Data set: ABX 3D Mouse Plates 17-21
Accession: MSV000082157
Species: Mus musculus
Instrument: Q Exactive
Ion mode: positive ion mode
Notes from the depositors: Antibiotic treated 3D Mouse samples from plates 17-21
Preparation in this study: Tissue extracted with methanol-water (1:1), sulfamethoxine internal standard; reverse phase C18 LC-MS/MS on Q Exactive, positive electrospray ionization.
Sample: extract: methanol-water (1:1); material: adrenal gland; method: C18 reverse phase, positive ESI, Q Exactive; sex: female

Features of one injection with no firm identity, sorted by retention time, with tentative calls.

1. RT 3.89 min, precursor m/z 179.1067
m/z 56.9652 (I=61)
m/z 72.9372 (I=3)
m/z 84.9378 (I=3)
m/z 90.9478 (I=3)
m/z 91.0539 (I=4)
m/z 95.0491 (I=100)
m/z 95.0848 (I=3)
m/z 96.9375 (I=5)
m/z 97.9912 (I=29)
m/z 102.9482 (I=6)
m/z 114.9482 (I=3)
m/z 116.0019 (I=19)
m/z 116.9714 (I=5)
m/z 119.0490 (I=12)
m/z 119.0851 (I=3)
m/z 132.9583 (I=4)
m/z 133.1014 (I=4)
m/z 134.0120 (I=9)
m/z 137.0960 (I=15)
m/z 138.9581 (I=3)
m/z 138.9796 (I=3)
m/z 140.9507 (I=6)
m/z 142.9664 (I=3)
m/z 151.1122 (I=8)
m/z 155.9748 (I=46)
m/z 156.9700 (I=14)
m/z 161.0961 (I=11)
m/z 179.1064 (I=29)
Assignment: Composition C11H15O2+; not identified further. A better scan would help confirm this.

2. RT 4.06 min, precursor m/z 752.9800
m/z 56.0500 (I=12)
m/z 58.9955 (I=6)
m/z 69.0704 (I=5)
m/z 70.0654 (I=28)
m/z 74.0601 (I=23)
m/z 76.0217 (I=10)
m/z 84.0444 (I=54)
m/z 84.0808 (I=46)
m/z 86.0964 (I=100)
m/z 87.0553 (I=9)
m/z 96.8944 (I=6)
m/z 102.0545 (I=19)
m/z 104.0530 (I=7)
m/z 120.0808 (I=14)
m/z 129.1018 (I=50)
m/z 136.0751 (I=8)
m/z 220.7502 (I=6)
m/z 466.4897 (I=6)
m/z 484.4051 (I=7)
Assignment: Small ions: 129.1018 C6H13N2O+, 120.0808 C8H10N+, 102.0545 C4H8NO2+, 87.0553 C3H7N2O+, 86.0964 C5H12N+, 84.0808 C5H10N+, 84.0444 C4H6NO+, 74.0601 C3H8NO+, 70.0654 C4H8N+, 56.0500 C3H6N+. Often a marker: 86.0964 (leucine or isoleucine immonium), 84.0808 (lysine or pipecolate immonium), 84.0444 (glutamate or glutamine fragment); isomers are possible. Formula: undetermined. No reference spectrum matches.

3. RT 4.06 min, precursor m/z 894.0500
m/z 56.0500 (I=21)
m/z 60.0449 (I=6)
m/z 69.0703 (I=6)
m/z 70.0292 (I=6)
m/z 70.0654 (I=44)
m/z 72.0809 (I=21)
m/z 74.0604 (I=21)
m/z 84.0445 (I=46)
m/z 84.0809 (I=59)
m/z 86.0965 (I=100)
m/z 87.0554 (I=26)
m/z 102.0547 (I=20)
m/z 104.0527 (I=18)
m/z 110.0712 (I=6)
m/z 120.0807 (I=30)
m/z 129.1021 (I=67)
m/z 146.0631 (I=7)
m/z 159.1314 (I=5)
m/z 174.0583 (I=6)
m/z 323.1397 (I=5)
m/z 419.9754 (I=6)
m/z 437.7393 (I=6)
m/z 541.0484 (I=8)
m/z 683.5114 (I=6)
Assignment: Small ions: 129.1021 C6H13N2O+, 120.0807 C8H10N+, 110.0712 C5H8N3+, 102.0547 C4H8NO2+, 87.0554 C3H7N2O+, 86.0965 C5H12N+, 84.0809 C5H10N+, 84.0445 C4H6NO+, 74.0604 C3H8NO+, 72.0809 C4H10N+, 70.0654 C4H8N+, 70.0292 C3H4NO+, 69.0703 C5H9+, 60.0449 C2H6NO+, 56.0500 C3H6N+. Often a marker: 120.0807 (phenylalanine immonium), 86.0965 (leucine or isoleucine immonium), 84.0809 (lysine or pipecolate immonium); isomers are possible. Formula: undetermined. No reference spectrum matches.

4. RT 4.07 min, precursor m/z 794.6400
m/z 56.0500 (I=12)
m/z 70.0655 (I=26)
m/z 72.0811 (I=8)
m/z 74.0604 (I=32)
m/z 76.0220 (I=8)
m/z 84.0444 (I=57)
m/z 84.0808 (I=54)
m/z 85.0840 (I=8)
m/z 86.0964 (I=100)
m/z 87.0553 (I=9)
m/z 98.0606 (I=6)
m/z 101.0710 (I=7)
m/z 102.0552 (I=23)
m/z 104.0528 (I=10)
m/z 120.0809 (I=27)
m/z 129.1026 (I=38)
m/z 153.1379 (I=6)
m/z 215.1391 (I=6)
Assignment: Small ions: 129.1026 C6H13N2O+, 120.0809 C8H10N+, 102.0552 C4H8NO2+, 101.0710 C4H9N2O+, 87.0553 C3H7N2O+, 86.0964 C5H12N+, 84.0808 C5H10N+, 84.0444 C4H6NO+, 74.0604 C3H8NO+, 72.0811 C4H10N+, 70.0655 C4H8N+, 56.0500 C3H6N+. Often a marker: 120.0809 (phenylalanine immonium), 86.0964 (leucine or isoleucine immonium), 84.0808 (lysine or pipecolate immonium); isomers are possible. Formula: undetermined. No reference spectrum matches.

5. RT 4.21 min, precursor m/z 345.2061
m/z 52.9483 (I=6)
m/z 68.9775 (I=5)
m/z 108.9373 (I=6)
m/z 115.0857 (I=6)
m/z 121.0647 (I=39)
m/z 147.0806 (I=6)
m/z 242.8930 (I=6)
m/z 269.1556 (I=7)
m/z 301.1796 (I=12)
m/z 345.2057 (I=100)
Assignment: Composition C21H29O4+; not identified further. Estimated probability 1.00.
Possible structures (probability): Hydrocortisone, CC12CCC(=O)C=C1CCC1C2C(O)CC2(C)C1CCC2(O)C(=O)CO as [M+H-H2O]+ (29%); 1,7-bis(4-methoxyphenyl)heptane-3,5-diol, COc1ccc(CCC(O)CC(O)CCc2ccc(OC)cc2)cc1 as [M+H]+ (4%); CC12C=CC(=O)C=C1CCC1C2CCC2(C)C1CCC2(O)C(=O)CO as [M+H]+ (4%); other (63%)
Peak formulas, by exact mass: 121.0647 C8H9O+; 147.0806 C10H11O+; 301.1796 C19H25O3+; 345.2057 C21H29O4+ (precursor)

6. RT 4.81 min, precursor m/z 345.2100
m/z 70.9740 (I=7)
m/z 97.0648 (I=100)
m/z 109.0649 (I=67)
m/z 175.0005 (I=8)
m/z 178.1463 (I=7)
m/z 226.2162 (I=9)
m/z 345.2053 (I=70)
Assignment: Small ions: 109.0649 C7H9O+, 97.0648 C6H9O+. Formula: undetermined. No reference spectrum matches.

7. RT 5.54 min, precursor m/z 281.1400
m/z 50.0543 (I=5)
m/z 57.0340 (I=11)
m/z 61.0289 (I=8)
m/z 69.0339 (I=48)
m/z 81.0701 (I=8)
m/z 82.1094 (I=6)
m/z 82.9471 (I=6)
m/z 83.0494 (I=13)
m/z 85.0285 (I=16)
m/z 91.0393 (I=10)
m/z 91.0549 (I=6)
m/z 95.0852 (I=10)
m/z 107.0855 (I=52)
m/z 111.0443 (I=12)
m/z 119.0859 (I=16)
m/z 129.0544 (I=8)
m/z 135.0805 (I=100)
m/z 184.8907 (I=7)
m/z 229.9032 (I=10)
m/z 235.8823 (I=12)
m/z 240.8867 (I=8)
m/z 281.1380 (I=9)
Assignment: Small ions: 135.0805 C9H11O+, 129.0544 C6H9O3+, 119.0859 C9H11+, 111.0443 C6H7O2+, 107.0855 C8H11+, 95.0852 C7H11+, 91.0393 C3H7O3+, 85.0285 C4H5O2+, 83.0494 C5H7O+, 81.0701 C6H9+, 69.0339 C4H5O+, 61.0289 C2H5O2+, 57.0340 C3H5O+. Formula: undetermined. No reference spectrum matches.

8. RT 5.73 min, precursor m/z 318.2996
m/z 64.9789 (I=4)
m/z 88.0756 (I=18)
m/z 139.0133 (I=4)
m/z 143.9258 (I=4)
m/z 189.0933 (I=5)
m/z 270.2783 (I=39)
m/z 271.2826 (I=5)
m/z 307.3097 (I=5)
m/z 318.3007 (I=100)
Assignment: Tentative composition C18H40NO3+. Estimated probability 0.87.
Peak formulas, by exact mass: 88.0756 C4H10NO+; 270.2783 C17H36NO+; 318.3007 C18H40NO3+ (precursor)
